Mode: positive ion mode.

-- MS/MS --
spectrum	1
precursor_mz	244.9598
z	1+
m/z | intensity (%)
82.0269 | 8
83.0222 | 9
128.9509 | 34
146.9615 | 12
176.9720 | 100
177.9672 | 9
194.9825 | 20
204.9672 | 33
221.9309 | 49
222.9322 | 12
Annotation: Reads as inorganic or metal-containing ion. Estimated probability 0.65. Elutes at 9.0 min.

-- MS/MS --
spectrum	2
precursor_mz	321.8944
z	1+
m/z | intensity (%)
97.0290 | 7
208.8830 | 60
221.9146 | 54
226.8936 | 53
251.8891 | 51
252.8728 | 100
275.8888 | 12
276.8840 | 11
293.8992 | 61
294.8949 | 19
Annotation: Reads as inorganic or metal-containing ion. Estimated probability 0.80. Elutes at 0.1 min.

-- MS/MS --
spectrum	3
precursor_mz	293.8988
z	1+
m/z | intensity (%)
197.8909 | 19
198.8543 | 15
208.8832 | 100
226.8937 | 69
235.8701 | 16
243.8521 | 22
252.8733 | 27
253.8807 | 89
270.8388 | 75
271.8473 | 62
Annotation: Reads as inorganic or metal-containing ion. Estimated probability 0.80. Elutes at 8.9 min.

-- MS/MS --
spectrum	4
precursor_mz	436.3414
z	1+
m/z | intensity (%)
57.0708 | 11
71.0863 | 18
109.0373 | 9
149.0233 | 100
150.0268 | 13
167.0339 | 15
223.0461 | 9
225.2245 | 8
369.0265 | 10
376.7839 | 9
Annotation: No confident match or formula. Elutes at 0.3 min.

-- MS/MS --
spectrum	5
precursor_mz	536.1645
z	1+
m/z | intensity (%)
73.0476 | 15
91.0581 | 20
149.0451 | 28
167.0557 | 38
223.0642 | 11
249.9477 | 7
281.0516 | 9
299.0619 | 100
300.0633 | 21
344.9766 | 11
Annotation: Reads as siloxane background ion. Estimated probability 0.95. Elutes at 7.3 min.

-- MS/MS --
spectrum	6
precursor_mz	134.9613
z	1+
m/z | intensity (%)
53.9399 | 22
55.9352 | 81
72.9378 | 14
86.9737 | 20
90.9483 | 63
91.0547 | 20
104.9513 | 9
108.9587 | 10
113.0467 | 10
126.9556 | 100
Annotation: Reads as inorganic or metal-containing ion. Estimated probability 0.65. Elutes at 8.7 min.

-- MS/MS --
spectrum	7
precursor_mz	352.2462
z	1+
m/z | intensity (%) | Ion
80.9485 | 37 | 
81.0191 | 100 | CH5O4+
90.9772 | 29 | 
94.0269 | 23 | C3H5NNaO+
150.0890 | 20 | C7H13NNaO+
165.1125 | 21 | C7H17O4+
180.0996 | 15 | C8H15NNaO2+
185.1537 | 9 | C11H21O2+
194.1152 | 85 | C9H17NNaO2+
195.1190 | 10 | 
Annotation: C18H35NNaO4+; most likely C18H35NO4 as [M+Na]+. No structure assigned. Estimated probability 0.75. Elutes at 6.1 min.
Chance of each structure for C18H35NO4 [M+Na]+: CCCCCCCCC1OOC(CCCCCCCC(N)=O)O1 (in silico): 0.18; not listed: 0.82

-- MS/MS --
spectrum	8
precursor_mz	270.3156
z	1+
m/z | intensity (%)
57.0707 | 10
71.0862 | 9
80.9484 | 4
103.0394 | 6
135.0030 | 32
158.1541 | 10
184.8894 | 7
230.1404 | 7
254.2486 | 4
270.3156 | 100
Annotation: Ion formula C18H40N+; adduct and structure open. Elutes at 6.8 min.

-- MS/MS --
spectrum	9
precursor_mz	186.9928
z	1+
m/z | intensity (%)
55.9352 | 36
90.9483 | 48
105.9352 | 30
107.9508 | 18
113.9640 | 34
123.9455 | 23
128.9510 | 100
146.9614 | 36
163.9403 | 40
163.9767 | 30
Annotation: Reads as inorganic or metal-containing ion. Estimated probability 0.80. Elutes at 0.3 min.

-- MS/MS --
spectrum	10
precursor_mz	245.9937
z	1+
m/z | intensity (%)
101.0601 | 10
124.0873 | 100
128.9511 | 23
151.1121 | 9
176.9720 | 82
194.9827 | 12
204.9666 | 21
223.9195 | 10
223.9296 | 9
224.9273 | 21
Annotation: Reads as inorganic or metal-containing ion. Estimated probability 0.80. Elutes at 2.6 min.

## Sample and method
Mass spectrometer: Q Exactive
Study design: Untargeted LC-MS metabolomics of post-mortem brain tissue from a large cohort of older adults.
Run details: run type: blank
Dataset: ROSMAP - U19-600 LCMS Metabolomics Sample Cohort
